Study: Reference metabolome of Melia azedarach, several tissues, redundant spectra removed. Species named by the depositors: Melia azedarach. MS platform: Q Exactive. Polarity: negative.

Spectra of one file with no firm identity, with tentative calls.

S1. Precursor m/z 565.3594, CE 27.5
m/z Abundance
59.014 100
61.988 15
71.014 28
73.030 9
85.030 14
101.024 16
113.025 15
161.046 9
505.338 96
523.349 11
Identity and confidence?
Losses from the precursor: C2H2O to 523.349. Ranked ion formulas (unconfirmed): C28H53O11- (82% of fragment height). Under C28H53O11-: main product ions: 523.349 C26H51O10-, 505.338 C26H49O9-, 161.046 C6H9O5-, 113.025 C5H5O3-, 101.024 C4H5O3-, 85.030 C4H5O2-, 73.030 C3H5O2-, 71.014 C3H3O2-, 59.014 C2H3O2-. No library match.

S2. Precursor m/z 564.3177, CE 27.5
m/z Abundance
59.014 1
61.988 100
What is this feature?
Ion formula probably C30H46NO9-. Confidence 0.81.

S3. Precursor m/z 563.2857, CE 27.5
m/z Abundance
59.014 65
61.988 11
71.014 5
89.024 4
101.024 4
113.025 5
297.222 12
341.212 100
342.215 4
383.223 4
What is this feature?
Composition C30H43O10-; not identified further.

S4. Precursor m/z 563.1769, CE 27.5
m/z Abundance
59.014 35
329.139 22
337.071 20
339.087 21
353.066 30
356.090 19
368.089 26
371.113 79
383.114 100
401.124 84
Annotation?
Likely formula C27H32O13 ([M-H]-, ion C27H31O13-).

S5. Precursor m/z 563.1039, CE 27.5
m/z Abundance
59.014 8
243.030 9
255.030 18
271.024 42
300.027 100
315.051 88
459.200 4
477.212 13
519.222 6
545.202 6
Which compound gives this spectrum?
Likely formula C25H24O15 ([M-H]-, ion C25H23O15-).

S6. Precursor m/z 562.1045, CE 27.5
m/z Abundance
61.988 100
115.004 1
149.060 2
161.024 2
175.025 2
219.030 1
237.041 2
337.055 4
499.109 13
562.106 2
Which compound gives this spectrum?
Formula: undetermined. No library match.

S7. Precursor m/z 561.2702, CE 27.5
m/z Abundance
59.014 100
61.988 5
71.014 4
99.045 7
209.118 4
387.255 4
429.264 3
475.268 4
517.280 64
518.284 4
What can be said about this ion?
Likely formula C30H42O10 ([M-H]-, ion C30H41O10-). Confidence 0.89.
Fragment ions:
- 99.045: C5H7O2-
- 59.014: C2H3O2-

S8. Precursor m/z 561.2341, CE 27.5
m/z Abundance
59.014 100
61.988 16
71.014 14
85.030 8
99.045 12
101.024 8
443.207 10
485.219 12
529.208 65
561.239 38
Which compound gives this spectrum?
Ion formula probably C29H37O11-. Confidence 0.84.
Fragment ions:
- 561.239: C29H37O11- (precursor)
- 529.208: C28H33O10- (CH4O lost)
- 485.219: C27H33O8- (C2H4O3 lost)
- 101.024: C4H5O3-
- 99.045: C5H7O2-
- 85.030: C4H5O2-
- 71.014: C3H3O2-
- 59.014: C2H3O2-
